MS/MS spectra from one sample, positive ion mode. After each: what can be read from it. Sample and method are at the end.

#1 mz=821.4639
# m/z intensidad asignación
133.0895 36
355.0301 349 C14H11O11+
356.0357 125
373.0446 49
411.0948 78
765.4131 42
817.5767 61
818.5886 44
819.6464 40
821.4650 1000 C42H70NaO14+ precursor
Best ion formula, uncertain: C42H70NaO14+. This scan alone may not settle the call. RT = 10.1 min

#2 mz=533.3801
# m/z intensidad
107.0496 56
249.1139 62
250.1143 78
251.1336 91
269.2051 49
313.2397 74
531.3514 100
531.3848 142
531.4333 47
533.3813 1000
Best ion formula, uncertain: C30H54NaO6+. This ion alone may not settle the call. RT = 10.0 min

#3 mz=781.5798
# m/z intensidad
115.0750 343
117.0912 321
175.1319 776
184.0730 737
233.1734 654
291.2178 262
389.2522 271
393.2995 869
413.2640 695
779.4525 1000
Small ions: 117.0912 C6H13O2+, 115.0750 C6H11O2+. No formula scored well. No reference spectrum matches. RT = 9.7 min

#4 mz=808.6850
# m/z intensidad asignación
108.0874 107
117.0910 238 C6H13O2+
175.1336 210
184.0716 255 C9H12O4+•
215.1600 107
233.1744 153 C12H25O4+
283.2623 1000 C18H35O2+
805.5980 134
806.5532 173
808.6817 144 C45H94NO10+ precursor
[M+NH4]+ of C45H90O10; a weak lead is CCCCCCCCCCCCCCCC(=O)OCCOCCOCCOCCOCCOCCOCCOCCOCCCCCCCCCCCCC or something close to it. This scan alone may not settle the call. RT = 10.0 min.
Chance of each structure for C45H90O10 [M+NH4]+: CCCCCCCCCCCCCCCC(=O)OCCOCCOCCOCCOCCOCCOCCOCCOCCCCCCCCCCCCC, p=58%; none of these, p=42%

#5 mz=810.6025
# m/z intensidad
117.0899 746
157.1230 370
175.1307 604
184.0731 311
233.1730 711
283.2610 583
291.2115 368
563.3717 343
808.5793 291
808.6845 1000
Best ion formula, uncertain: C46H85NO8P+. This scan alone may not settle the call. RT = 10.0 min

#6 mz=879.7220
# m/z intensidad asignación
309.2763 1000
310.2799 308
311.2964 161
451.3527 863 C29H48NaO2+
452.3581 412
469.3628 614 C29H50NaO3+
470.3685 109
808.5936 144
809.5848 105
877.6827 225
Best ion formula, uncertain: C58H96NaO4+. This scan alone may not settle the call. RT = 10.1 min

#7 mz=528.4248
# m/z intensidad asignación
101.0632 90
167.1042 177
181.1233 95
191.1087 136
193.1223 192 C12H17O2+
209.1159 1000 C12H17O3+
228.1286 87
353.2693 96 C21H37O4+
493.3882 277 C30H53O5+ (loss of H2O + NH3)
494.3869 94
Ion C30H58NO6+, likely [M+NH4]+ of C30H54O6; structure open. This scan alone may not settle the call. RT = 10.0 min

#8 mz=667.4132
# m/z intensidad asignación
95.1018 104
141.0932 102
313.2362 113 C18H33O4+
369.2255 119
599.4266 1000
600.4295 312
621.4211 120
664.4133 104
665.4413 304
665.5211 110
Best ion formula, uncertain: C38H60NaO8+. This scan alone may not settle the call. RT = 9.8 min

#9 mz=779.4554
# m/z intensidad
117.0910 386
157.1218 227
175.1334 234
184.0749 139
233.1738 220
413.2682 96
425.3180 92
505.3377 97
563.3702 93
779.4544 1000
Small ions: 157.1218 C9H17O2+, 117.0910 C6H13O2+. No formula scored well. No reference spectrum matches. RT = 9.8 min

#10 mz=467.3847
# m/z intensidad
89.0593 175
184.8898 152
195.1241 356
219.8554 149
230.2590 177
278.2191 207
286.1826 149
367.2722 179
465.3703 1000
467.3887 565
Best ion formula, uncertain: C30H52NaO2+. This scan alone may not settle the call. RT = 10.1 min

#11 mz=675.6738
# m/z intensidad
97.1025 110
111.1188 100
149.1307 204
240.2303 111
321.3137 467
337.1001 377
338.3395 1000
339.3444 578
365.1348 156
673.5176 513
Best ion formula, uncertain: C44H87N2O2+. RT = 9.9 min

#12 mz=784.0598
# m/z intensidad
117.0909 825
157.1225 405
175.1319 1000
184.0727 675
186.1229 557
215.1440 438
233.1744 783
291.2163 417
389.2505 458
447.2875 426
Small ions: 157.1225 C9H17O2+, 117.0909 C6H13O2+. No formula scored well. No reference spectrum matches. RT = 9.8 min

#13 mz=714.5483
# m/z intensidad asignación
250.2523 184 C17H32N+
262.2523 1000 C18H32N+
263.2563 135
272.2569 175 C16H34NO2+
413.2793 173
516.4777 240 C34H62NO2+
518.4918 142 C34H64NO2+
534.4803 126 C38H62O+•
711.5271 176
712.5276 128
Probably HexCer 34:2;O3, C40H75NO9, as [M+H]+. RT = 10.1 min

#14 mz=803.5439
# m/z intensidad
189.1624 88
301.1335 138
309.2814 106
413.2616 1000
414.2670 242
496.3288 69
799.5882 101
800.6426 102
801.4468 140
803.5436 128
Composition C48H76NaO8+; not identified further. This scan alone may not settle the call. Much of the strong signal is not assigned to this ion. RT = 9.7 min

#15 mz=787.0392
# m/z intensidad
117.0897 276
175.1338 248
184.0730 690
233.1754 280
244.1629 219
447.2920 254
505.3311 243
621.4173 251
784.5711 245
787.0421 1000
No formula scored well. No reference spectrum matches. RT = 9.8 min

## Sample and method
Sample origin: Homo sapiens
Acquired on: maXis
Study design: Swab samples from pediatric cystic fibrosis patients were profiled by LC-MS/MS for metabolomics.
Method: maXis LC-MS/MS
Clinical group: pediatric cystic fibrosis
Title: Pediatric CF samples
